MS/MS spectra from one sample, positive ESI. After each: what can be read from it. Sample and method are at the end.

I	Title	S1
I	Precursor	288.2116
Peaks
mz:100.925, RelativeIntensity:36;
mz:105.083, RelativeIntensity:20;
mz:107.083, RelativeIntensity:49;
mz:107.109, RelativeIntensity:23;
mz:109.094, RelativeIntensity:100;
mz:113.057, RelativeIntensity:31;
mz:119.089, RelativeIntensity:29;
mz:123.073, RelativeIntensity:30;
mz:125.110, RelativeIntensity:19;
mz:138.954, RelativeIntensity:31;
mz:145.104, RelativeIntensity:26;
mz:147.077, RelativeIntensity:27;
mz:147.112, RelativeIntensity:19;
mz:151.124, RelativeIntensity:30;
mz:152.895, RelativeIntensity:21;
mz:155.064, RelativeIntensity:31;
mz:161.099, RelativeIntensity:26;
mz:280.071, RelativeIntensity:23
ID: No formula scored well. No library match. RT = 1618 s

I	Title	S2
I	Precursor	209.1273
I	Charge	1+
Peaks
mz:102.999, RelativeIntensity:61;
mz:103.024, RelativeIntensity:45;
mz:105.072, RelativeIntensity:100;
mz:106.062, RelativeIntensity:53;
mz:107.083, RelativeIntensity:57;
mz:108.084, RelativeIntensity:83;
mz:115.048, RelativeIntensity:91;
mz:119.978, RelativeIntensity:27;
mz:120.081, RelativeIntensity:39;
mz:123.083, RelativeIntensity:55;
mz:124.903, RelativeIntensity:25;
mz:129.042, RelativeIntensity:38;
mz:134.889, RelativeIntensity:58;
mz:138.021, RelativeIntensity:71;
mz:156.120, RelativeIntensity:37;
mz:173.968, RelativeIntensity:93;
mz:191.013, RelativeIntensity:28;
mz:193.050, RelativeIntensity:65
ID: Small ions: 120.081 C8H10N+. No formula scored well. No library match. RT = 1636 s

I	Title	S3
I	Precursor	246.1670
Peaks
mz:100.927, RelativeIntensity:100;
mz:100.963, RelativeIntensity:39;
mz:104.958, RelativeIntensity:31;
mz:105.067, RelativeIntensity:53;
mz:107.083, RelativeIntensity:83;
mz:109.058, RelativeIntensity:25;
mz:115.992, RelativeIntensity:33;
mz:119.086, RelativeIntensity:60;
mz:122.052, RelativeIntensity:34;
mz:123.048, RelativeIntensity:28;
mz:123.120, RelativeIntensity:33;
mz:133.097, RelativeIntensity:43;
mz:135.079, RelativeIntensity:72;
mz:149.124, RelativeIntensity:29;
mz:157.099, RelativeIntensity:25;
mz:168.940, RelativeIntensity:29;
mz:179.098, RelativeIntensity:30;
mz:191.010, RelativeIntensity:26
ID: No formula scored well. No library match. RT = 1646 s

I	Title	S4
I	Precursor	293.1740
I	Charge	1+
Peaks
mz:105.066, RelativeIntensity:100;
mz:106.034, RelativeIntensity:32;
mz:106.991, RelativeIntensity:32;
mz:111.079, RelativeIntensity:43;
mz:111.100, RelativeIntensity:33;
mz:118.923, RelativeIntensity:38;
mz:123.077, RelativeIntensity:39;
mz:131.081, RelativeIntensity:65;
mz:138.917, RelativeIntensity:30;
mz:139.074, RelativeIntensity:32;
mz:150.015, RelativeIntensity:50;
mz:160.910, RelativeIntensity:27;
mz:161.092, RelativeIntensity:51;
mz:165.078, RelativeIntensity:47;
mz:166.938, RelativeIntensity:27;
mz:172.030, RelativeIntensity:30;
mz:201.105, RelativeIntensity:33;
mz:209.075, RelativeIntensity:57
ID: Small ions: 131.081 C5H11N2O2+. No formula scored well. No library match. RT = 1649 s

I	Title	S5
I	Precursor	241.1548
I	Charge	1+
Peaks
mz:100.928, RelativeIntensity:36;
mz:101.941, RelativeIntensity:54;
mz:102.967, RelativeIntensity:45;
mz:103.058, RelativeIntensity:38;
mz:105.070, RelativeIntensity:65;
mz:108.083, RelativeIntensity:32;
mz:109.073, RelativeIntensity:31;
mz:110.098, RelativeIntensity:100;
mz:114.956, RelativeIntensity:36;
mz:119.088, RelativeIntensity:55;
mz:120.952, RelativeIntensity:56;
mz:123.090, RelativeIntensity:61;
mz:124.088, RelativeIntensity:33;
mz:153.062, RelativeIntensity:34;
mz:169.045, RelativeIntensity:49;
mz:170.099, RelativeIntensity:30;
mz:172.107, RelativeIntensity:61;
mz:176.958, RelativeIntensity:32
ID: Tentative composition C12H21N2O3+. Some main peaks are unassigned, so the spectrum may be mixed. RT = 1657 s

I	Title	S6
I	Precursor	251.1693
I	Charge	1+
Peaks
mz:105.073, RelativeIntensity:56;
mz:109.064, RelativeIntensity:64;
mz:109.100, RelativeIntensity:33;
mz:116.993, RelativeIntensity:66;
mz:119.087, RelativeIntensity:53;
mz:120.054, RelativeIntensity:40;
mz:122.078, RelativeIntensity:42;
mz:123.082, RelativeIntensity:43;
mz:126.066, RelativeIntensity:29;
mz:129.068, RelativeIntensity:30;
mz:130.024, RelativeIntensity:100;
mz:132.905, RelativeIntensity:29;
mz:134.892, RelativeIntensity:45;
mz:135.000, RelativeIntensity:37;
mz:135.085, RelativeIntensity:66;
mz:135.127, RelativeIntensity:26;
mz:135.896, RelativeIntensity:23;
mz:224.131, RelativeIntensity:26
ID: No formula scored well. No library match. RT = 1658 s

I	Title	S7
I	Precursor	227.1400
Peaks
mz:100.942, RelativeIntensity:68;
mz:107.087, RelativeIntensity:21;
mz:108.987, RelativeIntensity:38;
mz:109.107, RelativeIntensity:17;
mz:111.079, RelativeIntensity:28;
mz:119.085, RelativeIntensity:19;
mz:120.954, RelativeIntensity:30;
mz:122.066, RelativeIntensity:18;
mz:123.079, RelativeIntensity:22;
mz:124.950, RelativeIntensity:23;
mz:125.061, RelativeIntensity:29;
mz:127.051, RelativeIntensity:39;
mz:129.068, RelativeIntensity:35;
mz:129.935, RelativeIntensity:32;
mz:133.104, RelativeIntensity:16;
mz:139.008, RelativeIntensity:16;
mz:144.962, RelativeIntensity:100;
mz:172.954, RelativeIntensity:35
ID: Small ions: 125.061 C7H9O2+, 107.087 C8H11+. No formula scored well. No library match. RT = 1664 s

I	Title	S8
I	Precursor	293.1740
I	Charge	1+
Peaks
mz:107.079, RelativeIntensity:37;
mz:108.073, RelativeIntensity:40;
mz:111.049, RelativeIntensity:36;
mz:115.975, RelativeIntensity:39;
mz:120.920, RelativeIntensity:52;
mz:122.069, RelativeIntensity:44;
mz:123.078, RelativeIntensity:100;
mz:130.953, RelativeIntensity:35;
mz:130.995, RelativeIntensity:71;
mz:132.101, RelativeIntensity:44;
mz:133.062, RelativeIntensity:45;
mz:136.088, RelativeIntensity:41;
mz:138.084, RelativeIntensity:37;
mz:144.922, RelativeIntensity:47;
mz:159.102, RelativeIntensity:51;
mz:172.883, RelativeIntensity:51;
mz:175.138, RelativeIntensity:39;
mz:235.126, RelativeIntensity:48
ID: Small ions: 159.102 C8H15O3+. No formula scored well. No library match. RT = 1666 s

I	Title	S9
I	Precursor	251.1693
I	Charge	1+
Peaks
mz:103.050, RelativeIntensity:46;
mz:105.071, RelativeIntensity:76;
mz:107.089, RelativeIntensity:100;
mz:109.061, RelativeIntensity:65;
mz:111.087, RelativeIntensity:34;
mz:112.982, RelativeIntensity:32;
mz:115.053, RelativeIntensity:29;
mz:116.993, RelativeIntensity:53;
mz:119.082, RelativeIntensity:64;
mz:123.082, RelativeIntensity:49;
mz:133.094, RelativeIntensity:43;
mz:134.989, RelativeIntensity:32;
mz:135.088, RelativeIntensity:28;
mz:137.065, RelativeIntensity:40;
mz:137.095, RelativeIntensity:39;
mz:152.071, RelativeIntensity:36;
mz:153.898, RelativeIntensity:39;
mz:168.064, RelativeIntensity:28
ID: No formula scored well. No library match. RT = 1667 s

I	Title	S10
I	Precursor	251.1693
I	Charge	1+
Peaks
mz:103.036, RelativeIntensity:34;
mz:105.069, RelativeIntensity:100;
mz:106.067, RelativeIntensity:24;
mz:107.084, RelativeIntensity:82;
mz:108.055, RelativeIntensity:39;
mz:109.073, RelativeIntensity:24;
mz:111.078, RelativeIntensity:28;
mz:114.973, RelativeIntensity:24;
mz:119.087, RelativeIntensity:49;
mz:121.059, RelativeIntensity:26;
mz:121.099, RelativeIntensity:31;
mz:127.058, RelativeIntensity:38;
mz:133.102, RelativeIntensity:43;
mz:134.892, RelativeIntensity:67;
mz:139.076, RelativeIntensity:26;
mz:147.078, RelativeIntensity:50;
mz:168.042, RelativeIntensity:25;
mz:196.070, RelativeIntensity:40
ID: No formula scored well. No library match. RT = 1703 s

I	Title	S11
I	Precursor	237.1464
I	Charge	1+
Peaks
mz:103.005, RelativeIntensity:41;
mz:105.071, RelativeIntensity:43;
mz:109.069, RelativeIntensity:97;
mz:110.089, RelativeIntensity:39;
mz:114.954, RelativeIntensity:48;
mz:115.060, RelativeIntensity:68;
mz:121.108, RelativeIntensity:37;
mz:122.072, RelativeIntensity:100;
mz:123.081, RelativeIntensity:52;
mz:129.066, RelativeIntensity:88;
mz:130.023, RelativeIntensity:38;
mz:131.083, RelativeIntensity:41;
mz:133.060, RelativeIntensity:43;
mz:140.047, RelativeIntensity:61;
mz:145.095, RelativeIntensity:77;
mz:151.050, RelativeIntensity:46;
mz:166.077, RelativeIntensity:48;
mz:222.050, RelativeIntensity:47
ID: No formula scored well. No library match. RT = 1706 s

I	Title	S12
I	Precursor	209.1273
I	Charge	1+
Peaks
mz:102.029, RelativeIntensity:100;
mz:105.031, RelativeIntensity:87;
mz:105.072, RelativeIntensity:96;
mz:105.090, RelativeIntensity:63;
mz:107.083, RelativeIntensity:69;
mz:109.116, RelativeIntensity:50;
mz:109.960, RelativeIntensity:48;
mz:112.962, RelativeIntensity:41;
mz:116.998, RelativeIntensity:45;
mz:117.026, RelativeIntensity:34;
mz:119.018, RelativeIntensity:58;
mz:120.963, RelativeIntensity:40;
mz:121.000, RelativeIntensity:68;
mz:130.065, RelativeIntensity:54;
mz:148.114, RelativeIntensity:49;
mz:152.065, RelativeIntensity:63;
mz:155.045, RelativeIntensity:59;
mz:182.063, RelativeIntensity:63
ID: No formula scored well. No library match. RT = 1712 s

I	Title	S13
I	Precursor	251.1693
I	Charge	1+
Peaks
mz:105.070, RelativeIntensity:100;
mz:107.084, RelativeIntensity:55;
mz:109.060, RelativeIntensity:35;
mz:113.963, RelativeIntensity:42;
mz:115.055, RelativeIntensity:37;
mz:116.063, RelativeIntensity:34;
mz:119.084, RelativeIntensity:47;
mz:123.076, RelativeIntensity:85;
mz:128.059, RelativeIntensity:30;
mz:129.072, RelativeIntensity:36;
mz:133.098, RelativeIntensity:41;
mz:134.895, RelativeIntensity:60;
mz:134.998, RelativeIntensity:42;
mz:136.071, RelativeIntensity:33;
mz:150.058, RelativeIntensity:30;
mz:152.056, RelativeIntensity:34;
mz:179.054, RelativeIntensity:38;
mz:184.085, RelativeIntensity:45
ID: No formula scored well. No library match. RT = 1715 s

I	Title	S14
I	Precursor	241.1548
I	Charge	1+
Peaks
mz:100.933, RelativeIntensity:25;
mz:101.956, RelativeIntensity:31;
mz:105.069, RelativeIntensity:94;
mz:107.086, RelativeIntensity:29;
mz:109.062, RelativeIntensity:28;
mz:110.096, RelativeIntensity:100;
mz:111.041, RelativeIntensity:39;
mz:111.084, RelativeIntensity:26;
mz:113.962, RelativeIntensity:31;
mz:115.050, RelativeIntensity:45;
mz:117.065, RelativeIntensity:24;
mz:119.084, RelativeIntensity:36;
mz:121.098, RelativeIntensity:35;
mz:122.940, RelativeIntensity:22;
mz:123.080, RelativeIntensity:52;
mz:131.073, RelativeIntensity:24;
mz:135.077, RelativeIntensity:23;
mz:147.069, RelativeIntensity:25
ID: C12H21N2O3+; most likely C12H20N2O3 as [M+H]+. No structure assigned. RT = 1720 s

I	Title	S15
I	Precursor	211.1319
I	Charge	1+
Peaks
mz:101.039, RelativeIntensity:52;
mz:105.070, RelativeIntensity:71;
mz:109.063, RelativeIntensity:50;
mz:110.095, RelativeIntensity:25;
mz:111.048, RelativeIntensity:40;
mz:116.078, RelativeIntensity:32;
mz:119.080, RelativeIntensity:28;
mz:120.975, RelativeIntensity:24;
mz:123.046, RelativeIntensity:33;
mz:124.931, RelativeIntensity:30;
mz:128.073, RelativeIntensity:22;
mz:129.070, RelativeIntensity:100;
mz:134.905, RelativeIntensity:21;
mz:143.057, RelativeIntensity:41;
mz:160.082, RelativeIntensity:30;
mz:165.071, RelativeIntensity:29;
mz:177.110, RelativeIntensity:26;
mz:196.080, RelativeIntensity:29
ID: Small ions: 105.070 C8H9+. No formula scored well. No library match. RT = 1730 s

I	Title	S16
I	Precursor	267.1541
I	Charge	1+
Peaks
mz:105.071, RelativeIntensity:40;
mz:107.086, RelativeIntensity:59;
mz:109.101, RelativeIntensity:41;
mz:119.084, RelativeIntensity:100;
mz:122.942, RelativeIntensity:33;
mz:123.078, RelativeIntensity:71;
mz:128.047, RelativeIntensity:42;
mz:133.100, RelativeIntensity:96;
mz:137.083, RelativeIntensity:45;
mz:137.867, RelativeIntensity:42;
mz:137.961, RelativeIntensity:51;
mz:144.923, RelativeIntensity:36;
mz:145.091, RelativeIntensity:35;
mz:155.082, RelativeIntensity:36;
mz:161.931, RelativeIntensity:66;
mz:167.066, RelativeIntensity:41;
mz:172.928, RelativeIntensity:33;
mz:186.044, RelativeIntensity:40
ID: Small ions: 109.101 C8H13+, 107.086 C8H11+, 105.071 C8H9+. No formula scored well. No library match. RT = 1732 s

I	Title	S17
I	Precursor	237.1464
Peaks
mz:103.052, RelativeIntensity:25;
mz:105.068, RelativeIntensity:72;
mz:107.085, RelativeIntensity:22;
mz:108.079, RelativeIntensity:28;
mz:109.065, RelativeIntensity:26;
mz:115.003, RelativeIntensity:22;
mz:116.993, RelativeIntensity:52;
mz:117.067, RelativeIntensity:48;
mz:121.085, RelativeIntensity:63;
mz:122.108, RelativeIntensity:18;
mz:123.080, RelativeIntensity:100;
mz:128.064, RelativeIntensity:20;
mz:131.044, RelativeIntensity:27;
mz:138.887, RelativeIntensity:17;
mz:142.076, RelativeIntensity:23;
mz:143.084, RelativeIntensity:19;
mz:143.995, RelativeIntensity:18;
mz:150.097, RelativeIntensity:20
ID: Small ions: 121.085 C5H13O3+, 107.085 C8H11+. No formula scored well. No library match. RT = 1736 s

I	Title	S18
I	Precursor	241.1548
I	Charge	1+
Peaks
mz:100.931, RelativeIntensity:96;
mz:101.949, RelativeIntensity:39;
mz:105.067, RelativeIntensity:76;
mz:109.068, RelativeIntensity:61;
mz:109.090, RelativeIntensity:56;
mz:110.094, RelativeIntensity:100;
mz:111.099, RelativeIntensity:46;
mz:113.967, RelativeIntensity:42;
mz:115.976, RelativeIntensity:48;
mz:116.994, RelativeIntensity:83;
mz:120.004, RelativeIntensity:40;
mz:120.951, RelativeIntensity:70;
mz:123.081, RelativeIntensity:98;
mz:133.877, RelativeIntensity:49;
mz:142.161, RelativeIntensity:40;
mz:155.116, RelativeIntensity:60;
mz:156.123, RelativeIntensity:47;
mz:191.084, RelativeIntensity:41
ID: Tentative composition C12H21N2O3+. This scan alone may not settle the call. Some main peaks are unassigned, so the spectrum may be mixed. RT = 1747 s

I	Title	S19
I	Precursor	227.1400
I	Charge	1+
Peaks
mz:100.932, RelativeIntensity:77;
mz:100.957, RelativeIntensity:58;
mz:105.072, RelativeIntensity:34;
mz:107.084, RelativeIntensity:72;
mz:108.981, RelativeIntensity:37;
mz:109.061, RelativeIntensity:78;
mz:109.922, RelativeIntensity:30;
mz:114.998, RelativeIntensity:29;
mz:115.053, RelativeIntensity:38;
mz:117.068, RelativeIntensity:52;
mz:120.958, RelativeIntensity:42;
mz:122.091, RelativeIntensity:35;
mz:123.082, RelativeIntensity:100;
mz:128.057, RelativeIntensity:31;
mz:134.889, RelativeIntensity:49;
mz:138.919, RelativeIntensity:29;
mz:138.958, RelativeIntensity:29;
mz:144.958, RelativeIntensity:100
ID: No formula scored well. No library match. RT = 1759 s

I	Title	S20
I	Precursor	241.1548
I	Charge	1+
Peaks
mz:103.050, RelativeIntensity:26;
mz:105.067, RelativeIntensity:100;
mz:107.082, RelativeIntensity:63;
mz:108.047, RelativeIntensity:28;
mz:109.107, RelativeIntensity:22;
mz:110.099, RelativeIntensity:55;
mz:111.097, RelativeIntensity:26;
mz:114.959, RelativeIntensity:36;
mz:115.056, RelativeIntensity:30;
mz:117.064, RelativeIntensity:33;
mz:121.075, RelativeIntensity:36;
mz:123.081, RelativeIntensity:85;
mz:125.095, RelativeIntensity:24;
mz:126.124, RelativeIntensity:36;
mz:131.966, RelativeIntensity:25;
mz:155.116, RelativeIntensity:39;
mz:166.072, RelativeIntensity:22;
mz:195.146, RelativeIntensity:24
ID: Tentative composition C12H21N2O3+. Some main peaks are unassigned, so the spectrum may be mixed. RT = 1767 s

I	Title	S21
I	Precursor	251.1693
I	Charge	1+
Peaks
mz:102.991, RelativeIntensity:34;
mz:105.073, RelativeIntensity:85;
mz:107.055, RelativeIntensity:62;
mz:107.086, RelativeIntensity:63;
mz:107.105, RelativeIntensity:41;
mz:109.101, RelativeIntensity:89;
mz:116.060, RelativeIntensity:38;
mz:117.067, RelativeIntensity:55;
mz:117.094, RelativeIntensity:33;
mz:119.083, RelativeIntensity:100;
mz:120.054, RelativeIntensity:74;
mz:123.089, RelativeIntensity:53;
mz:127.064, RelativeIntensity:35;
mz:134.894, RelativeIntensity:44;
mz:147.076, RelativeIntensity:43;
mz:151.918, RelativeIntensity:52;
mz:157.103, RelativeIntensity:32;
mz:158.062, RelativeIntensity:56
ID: No formula scored well. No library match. RT = 1786 s

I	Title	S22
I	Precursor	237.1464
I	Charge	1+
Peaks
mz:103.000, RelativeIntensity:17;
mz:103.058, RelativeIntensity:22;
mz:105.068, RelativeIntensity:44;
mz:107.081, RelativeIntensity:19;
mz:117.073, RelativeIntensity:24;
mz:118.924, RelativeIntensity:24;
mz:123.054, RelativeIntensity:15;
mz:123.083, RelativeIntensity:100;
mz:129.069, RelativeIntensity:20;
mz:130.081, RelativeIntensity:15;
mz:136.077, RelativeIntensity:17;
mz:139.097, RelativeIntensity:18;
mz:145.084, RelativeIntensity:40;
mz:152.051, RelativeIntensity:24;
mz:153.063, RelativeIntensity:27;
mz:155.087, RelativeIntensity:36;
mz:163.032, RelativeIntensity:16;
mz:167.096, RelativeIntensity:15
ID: Small ions: 139.097 C6H11N4+. No formula scored well. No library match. RT = 1851 s

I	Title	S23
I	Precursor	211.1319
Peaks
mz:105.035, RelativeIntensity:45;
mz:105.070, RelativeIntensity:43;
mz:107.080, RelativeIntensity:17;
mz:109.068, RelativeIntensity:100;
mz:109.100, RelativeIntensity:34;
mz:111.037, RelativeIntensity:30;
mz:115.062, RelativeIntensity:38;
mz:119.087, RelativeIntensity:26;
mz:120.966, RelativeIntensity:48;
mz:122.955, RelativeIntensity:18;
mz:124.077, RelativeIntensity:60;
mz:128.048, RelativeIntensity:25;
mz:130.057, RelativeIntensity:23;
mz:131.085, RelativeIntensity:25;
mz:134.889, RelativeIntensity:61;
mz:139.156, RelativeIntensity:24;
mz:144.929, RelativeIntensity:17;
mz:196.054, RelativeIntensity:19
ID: Small ions: 105.070 C8H9+. No formula scored well. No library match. RT = 1869 s

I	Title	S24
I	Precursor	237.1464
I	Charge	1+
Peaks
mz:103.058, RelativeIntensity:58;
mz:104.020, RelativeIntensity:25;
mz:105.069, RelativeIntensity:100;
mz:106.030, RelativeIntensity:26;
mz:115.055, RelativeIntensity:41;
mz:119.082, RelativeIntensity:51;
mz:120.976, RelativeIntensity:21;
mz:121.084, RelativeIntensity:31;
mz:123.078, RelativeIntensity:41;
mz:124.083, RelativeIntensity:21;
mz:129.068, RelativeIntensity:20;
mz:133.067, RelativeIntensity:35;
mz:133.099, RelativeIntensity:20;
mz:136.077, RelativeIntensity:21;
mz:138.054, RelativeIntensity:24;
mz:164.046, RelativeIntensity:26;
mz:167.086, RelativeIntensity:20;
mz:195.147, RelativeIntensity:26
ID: Tentative composition C12H22NaO3+. Some main peaks are unassigned, so the spectrum may be mixed. RT = 1884 s

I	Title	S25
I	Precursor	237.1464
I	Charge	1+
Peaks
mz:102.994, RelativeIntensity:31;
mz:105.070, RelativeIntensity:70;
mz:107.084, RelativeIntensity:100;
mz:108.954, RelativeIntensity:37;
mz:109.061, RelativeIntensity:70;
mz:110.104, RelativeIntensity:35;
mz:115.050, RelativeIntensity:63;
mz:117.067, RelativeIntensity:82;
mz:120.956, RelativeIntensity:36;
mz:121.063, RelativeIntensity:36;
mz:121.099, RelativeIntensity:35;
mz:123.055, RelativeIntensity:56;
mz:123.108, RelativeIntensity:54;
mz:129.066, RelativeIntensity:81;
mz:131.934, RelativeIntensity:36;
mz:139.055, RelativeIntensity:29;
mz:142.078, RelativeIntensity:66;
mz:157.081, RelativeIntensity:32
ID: No formula scored well. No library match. RT = 1897 s

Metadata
Listed for the study as a whole: rat, mouse
Instrument: 6530 QTOF/MS
Preparation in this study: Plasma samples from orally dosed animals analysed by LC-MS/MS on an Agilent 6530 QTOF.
Sample: material: plasma; time: 2 h
Data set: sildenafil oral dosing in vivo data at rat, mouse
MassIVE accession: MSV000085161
